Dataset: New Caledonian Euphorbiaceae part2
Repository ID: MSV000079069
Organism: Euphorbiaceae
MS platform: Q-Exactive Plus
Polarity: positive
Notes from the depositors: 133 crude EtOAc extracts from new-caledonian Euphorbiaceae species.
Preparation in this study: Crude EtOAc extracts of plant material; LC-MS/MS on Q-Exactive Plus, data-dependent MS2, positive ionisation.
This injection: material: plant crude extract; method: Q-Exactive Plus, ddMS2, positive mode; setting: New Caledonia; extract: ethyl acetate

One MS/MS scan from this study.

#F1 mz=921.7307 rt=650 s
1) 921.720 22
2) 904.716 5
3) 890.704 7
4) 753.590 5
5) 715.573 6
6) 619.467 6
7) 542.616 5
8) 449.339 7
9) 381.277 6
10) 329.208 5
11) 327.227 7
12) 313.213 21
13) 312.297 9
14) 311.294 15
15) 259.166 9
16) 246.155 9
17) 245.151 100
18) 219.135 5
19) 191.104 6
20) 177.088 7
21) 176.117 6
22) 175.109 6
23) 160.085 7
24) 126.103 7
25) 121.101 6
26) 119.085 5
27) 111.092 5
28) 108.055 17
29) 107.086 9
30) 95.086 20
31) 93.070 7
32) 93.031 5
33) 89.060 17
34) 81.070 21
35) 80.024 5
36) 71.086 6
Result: By mass alone: 126.103 C6H12N3+, 121.101 C9H13+, 119.085 C9H11+, 107.086 C8H11+, 95.086 C7H11+, 93.070 C7H9+, 89.060 C4H9O2+, 81.070 C6H9+, 71.086 C5H11+. Formula: undetermined. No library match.
